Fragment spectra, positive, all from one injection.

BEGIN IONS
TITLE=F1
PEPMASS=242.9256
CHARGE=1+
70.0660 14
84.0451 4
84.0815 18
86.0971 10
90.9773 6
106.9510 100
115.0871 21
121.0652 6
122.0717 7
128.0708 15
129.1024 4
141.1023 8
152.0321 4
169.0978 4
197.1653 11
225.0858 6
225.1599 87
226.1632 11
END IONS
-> No formula scored well. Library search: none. Retention 537 s.

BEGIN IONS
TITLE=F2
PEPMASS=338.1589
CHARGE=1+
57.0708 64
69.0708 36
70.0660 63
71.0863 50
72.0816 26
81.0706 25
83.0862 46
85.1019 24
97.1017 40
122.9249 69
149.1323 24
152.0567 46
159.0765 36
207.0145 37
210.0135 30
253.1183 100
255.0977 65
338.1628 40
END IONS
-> Low-mass fragments fit 159.0765 C6H11N2O3+, 97.1017 C7H13+, 83.0862 C6H11+. No formula scored well. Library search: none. Retention 547 s.

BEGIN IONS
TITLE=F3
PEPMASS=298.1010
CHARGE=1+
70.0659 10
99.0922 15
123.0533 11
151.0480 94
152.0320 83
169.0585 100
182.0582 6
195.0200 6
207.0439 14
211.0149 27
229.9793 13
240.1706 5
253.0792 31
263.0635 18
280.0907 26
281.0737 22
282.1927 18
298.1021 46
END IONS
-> Likely gamma-Glutamylglutamine, NC(=O)CCC(NC(=O)CCC(N)C(=O)O)C(=O)O (C10H17N3O6, [M+Na]+). Class: Carboxylic acids and derivatives. Estimated probability 0.82. Retention 540 s.
Assigned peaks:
  70.0659: C4H8N+
  99.0922: C5H11N2+
  123.0533: C4H8N2NaO+
  151.0480: C5H8N2NaO2+
  152.0320: C5H7NNaO3+
  169.0585: C5H10N2NaO3+
  280.0907: C10H15N3NaO5+ loss of H2O
  298.1021: precursor
Possible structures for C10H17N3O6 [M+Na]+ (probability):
  gamma-Glutamylglutamine, NC(=O)CCC(NC(=O)CCC(N)C(=O)O)C(=O)O: 82%
  not listed: 18%

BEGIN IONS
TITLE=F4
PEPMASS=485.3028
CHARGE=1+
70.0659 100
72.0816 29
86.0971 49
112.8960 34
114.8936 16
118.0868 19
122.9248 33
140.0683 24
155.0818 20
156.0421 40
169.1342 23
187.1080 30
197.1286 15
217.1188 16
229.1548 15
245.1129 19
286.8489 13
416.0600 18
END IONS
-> Low-mass fragments fit 169.1342 C9H17N2O+, 155.0818 C7H11N2O2+, 118.0868 C5H12NO2+, 86.0971 C5H12N+. Possible markers: 86.0971 (leucine or isoleucine immonium). No formula scored well. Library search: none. Retention 543 s.

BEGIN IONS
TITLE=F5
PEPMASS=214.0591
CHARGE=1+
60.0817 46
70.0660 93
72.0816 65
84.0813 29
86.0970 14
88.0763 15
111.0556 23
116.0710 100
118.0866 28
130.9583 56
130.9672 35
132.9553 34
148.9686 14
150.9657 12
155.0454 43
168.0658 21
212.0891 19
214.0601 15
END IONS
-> Likely Citrulline, NC(=O)NCCCC(N)C(=O)O (C6H13N3O3, [M+K]+). Class: Carboxylic acids and derivatives. This ion alone may not settle the call. Estimated probability 0.78. Retention 544 s.
Assigned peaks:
  60.0817: C3H10N+
  70.0660: C4H8N+
  72.0816: C4H10N+
  84.0813: C5H10N+
  86.0970: C5H12N+
  88.0763: C4H10NO+
  111.0556: C5H7N2O+
  116.0710: C5H10NO2+ (*CCCC(N)C(=O)O)
  118.0866: C5H12NO2+ (*CCCC(N)C(=O)O)
  214.0601: precursor

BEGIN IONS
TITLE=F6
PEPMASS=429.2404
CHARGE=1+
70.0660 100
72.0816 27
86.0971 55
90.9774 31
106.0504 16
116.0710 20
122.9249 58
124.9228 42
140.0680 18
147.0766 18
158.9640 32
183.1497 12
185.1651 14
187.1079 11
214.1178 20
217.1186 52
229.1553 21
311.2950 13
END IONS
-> Low-mass fragments fit 147.0766 C5H11N2O3+, 116.0710 C5H10NO2+, 106.0504 C3H8NO3+. No formula scored well. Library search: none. Retention 540 s.

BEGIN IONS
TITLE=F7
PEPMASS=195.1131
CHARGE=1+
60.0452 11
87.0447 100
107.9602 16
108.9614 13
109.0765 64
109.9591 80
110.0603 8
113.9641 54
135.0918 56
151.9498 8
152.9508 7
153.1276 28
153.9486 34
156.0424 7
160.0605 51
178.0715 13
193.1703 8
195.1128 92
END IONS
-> Precursor loses C2H4O2 to 135.0918. Low-mass fragments fit 135.0918 C8H11N2+, 110.0603 C6H8NO+, 109.0765 C6H9N2+, 87.0447 C4H7O2+. No formula scored well. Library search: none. Retention 541 s.

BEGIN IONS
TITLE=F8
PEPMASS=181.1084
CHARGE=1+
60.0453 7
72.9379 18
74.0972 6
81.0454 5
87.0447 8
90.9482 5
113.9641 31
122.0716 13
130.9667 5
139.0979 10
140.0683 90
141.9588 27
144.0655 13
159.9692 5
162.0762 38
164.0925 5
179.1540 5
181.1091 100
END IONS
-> Tentative composition C8H13N4O+. This spectrum alone may not be enough to confirm it. Retention 540 s.

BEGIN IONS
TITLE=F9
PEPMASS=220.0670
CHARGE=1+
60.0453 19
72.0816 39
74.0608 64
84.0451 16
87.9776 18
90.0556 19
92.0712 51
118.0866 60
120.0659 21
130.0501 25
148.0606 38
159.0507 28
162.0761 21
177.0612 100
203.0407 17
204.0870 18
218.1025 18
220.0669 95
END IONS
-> Precursor loses NH3 to 203.0407, HNCO to 177.0612. No formula scored well. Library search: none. Retention 537 s.

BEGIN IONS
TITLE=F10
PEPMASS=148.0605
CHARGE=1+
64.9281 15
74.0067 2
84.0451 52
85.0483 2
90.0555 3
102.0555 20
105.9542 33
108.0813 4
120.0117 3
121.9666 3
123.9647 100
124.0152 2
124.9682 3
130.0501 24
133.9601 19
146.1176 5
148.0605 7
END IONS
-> C5H9NO4, seen as [M+H]+; assigned to glutamic acid, NC(CCC(=O)O)C(=O)O. Some main peaks are unassigned, so the spectrum may be mixed. Retention 544 s.

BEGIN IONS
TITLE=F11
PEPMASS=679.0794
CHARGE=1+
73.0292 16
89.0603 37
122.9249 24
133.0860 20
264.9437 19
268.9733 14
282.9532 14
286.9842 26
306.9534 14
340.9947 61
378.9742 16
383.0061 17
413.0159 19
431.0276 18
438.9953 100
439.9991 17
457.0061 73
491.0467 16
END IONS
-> Low-mass fragments fit 133.0860 C6H13O3+, 89.0603 C4H9O2+. Possible markers: 133.0860 (polyethylene glycol unit), 89.0603 (polyethylene glycol unit). No formula scored well. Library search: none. Retention 542 s.

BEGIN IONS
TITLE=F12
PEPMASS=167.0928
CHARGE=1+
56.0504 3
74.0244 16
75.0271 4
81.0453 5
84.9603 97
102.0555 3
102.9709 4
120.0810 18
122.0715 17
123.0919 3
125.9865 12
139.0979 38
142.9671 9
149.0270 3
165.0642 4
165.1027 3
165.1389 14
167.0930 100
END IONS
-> Tentative composition C7H11N4O+. This spectrum alone may not be enough to confirm it. Retention 539 s.

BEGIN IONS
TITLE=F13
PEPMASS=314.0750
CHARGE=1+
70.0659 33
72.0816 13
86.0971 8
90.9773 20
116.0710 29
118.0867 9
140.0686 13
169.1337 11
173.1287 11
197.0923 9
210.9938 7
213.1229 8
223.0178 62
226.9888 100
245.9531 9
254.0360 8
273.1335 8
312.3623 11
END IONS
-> Ion formula C10H17KN3O6+; adduct and structure open. This ion alone may not settle the call. Some main peaks are unassigned, so the spectrum may be mixed. Retention 536 s.

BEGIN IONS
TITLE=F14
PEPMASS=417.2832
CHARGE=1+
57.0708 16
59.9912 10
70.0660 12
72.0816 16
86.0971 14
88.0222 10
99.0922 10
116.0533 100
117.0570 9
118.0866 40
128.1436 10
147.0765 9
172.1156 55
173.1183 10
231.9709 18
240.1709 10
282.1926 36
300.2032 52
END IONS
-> Low-mass fragments fit 147.0765 C5H11N2O3+, 128.1436 C8H18N+, 118.0866 C5H12NO2+, 99.0922 C5H11N2+, 86.0971 C5H12N+. No formula scored well. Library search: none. Retention 543 s.

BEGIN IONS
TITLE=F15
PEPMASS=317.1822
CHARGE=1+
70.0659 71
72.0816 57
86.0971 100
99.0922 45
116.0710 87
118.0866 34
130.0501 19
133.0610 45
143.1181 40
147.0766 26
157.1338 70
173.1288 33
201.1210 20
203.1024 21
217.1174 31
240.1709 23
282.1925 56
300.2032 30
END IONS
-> Tentative composition C13H25N4O5+. This spectrum alone may not be enough to confirm it. Estimated probability 0.55. Retention 543 s.
Assigned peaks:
  70.0659: C4H8N+
  72.0816: C4H10N+
  86.0971: C5H12N+
  99.0922: C5H11N2+
  116.0710: C5H10NO2+
  118.0866: C5H12NO2+
  130.0501: C5H8NO3+
  133.0610: C4H9N2O3+
  143.1181: C7H15N2O+
  147.0766: C5H11N2O3+
  157.1338: C8H17N2O+
  173.1288: C8H17N2O2+
  203.1024: C8H15N2O4+
  240.1709: C12H22N3O2+ loss of CH3NO3

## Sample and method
Organism: Streptomyces nojiriensis
MS platform: Q Exactive HF
This injection: material: culture extract; strain: JCM 3382; genome: CP071139; genotype: wild type
Title: LC-MS/MS analaysis of Streptomyces nojiriensis JCM 3382 for secondary metabolite screening
Accession: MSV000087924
